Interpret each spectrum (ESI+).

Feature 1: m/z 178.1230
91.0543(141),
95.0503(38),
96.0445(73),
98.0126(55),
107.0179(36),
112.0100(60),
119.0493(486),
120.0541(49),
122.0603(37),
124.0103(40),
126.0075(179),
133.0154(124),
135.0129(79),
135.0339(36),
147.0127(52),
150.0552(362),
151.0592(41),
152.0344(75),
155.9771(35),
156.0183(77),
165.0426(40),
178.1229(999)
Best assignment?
Likely formula C11H15NO ([M+H]+, ion C11H16NO+). Observed at 0.6 min.

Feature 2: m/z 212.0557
95.0493(25),
110.0602(543) C6H8NO+ (C3H2O4 lost),
111.0442(342) C6H7O2+ (C3H3NO3 lost),
112.0475(26),
122.0601(24),
123.0442(23),
138.0551(729) C7H8NO2+ (C2H2O3 lost),
139.0391(999) C7H7O3+ (C2H3NO2 lost),
140.0425(96),
151.0267(24),
166.0501(291) C8H8NO3+ (CH2O2 lost),
167.0538(29)
Best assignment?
[M+H]+ of C9H9NO5, probably DIMBOA, COc1ccc2c(c1)OC(O)C(=O)N2O. Observed at 0.6 min.
Structure candidates for C9H9NO5 [M+H]+, most likely first: 74% DIMBOA, COc1ccc2c(c1)OC(O)C(=O)N2O | 3% 2,5-dihydroxy-7-methoxy-4H-1,4-benzoxazin-3-one, COc1cc(O)c2c(c1)OC(O)C(=O)N2 | 23% other

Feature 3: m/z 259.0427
84.9609(11),
86.0975(17),
143.1197(10),
162.0781(9),
169.0135(18) C7H5O5+ (CH7NaO3 lost),
201.0374(15) C6H10NaO6+ (C2H2O2 lost),
229.0117(14),
229.0323(271) C7H10NaO7+ (CH2O lost),
230.0392(10),
237.9103(17),
243.0477(30),
259.0427(999) precursor
What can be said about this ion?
Likely formula C8H12O8 ([M+Na]+, ion C8H12NaO8+). This scan alone may not settle the call. Observed at 0.6 min.
Structure candidates for C8H12O8 [M+Na]+, most likely first: 24% 6-acetyloxy-glucuronic acid, CC(=O)OC1OC(C(=O)O)C(O)C(O)C1O | 76% other

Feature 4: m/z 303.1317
84.9600(117),
100.0759(768) C5H10NO+,
101.0603(23),
101.0802(55),
102.0915(238) C5H12NO+,
111.1172(62) C8H15+ (C6H5N2NaO4 lost),
123.1172(70) C9H15+ (C5H5N2NaO4 lost),
140.0178(18),
156.0133(19),
158.0593(23),
164.0814(19),
171.0166(36) C7H4N2NaO2+ (C7H16O2 lost),
189.0244(66),
214.0199(49),
231.0392(36),
240.0220(50),
244.0583(317) C11H11NNaO4+ (C3H9N lost),
245.0646(33),
249.0492(39),
281.9958(36),
285.1209(79) C14H18N2NaO3+ (H2O lost),
303.1316(999) precursor
What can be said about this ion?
Best ion formula, uncertain: C14H20N2NaO4+. Likely class: Carboxylic acids and derivatives. This ion alone may not settle the call. Observed at 0.6 min.

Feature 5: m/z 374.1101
85.0285(29),
95.0495(26),
110.0602(154) C6H8NO+,
122.0603(45) C7H8NO+,
123.0441(44) C7H7O2+,
127.0390(90) C6H7O3+,
138.0552(479) C7H8NO2+,
139.0393(63) C7H7O3+,
139.0608(35),
140.0712(102) C7H10NO2+,
150.0574(31),
163.0414(46),
164.0449(20),
166.0502(999) C8H8NO3+,
167.0536(95),
194.0450(60) C9H8NO4+ (C6H12O6 lost),
214.0715(32)
What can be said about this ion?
[M+H]+ of C15H19NO10; probably DIMBOA + O-Hex, COc1ccc2c(c1)OC(OC1OC(CO)C(O)C(O)C1O)C(=O)N2O or a near isomer. Observed at 0.6 min.
Structure candidates for C15H19NO10 [M+H]+, most likely first: 71% DIMBOA + O-Hex, COc1ccc2c(c1)OC(OC1OC(CO)C(O)C(O)C1O)C(=O)N2O | 7% COc1ccc2c(c1)ON(O)C(=O)C2OC1OC(CO)C(O)C(O)C1O | 22% other

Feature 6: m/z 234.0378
84.9600(51),
136.1122(41),
160.0395(27),
161.0212(999) C7H6NaO3+ (C2H3NO2 lost),
162.0244(96),
164.0189(22),
164.1092(22),
166.0503(74) C8H8NO3+ (CHNaO2 lost),
168.0314(22),
179.1095(40),
210.9507(35),
211.9435(21),
234.0378(219) precursor
Identity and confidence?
Tentatively DIMBOA, COc1ccc2c(c1)OC(O)C(=O)N2O (C9H9NO5, [M+Na]+). This ion alone may not settle the call. Observed at 0.6 min.

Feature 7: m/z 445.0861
161.0212(812) C7H6NaO3+,
162.0246(76),
234.0376(999) C9H9NNaO5+,
235.0408(123)
Which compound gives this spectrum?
Best ion formula, uncertain: C18H18N2NaO10+. Observed at 0.6 min.

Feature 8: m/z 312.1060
84.9599(414),
85.0286(261) C4H5O2+,
97.0296(52),
102.9705(72),
109.0298(29),
115.0757(43) C6H11O2+ (C8H7NO5 lost),
122.0616(38),
127.0408(54),
148.0416(32),
150.0553(999) C8H8NO2+ (C6H10O5 lost),
151.0588(111),
162.0572(31),
166.0527(26),
180.0882(401),
181.0924(34),
222.9955(25),
240.0222(106),
241.0056(26),
248.9057(24),
258.0331(81),
268.0129(86),
286.0235(73)
Which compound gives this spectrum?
Best ion formula, uncertain: C14H18NO7+. Observed at 0.6 min.

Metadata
Organism: Zea mays
MS platform: Q-Exactive
Preparation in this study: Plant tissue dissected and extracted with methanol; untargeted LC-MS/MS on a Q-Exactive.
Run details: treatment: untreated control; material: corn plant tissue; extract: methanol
Data set: Corn-Bacillus Interaction V
Accession: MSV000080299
